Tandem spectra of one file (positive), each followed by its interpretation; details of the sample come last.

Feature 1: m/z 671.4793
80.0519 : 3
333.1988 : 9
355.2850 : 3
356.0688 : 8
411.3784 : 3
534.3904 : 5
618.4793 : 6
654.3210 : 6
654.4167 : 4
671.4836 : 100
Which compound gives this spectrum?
Not annotated. RT 10.0 min.

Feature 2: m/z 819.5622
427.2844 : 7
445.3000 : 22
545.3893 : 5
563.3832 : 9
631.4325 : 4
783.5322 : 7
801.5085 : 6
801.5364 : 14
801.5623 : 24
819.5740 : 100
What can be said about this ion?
Tentative composition C47H79O11+. Another ion of the same compound would help confirm this. RT 10.0 min.

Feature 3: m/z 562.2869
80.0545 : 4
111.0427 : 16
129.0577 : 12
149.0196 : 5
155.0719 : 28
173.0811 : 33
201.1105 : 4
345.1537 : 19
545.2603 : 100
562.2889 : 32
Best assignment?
Tentative composition C26H44NO12+. Estimated probability 0.69. RT 10.1 min.
Peaks: 173.0811 C8H13O4+ | 345.1537 C16H25O8+ | 545.2603 C26H41O12+ | 562.2889 precursor

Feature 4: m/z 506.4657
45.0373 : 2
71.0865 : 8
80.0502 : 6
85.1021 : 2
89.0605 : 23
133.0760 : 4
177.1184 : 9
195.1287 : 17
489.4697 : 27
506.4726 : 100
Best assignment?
Low-mass fragments fit 133.0760 C8H9N2+, 89.0605 C4H9O2+, 85.1021 C6H13+, 80.0502 C5H6N+, 71.0865 C5H11+. Possible markers: 89.0605 (polyethylene glycol unit). RT 10.2 min.

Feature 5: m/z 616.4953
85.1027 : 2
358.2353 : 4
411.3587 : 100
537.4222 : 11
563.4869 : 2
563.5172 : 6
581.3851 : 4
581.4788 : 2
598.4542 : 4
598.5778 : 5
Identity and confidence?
Tentative composition C38H66NO5+. Another ion of the same compound would help confirm this. RT 10.2 min.

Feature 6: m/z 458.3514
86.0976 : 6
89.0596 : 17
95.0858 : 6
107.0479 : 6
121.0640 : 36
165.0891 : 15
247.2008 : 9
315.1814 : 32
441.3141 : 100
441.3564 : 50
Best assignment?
Low-mass fragments fit 95.0858 C7H11+, 89.0596 C4H9O2+, 86.0976 C5H12N+. Possible markers: 89.0596 (polyethylene glycol unit). RT 10.3 min.

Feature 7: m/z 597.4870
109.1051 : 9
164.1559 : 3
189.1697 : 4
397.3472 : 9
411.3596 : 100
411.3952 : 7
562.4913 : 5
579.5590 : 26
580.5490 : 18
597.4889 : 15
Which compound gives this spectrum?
Tentative composition C39H65O4+. Another ion of the same compound would help confirm this. Estimated probability 0.54. RT 10.3 min.
Peaks: 397.3472 C28H45O+ | 411.3596 C29H47O+ | 597.4889 precursor

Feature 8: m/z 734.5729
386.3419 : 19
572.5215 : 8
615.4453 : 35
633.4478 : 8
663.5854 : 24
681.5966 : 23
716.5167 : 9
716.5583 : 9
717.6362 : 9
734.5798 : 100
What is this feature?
Losses from the precursor: C6H10O5 to 572.5215. RT 10.3 min.

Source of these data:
Source given for the study: unidentified soil organisms
Mass spectrometer: TripleTOF 5600
This injection: method: positive mode, TripleTOF 5600; material: soil
Data set: Nitrogen deposition soil samples
Accession: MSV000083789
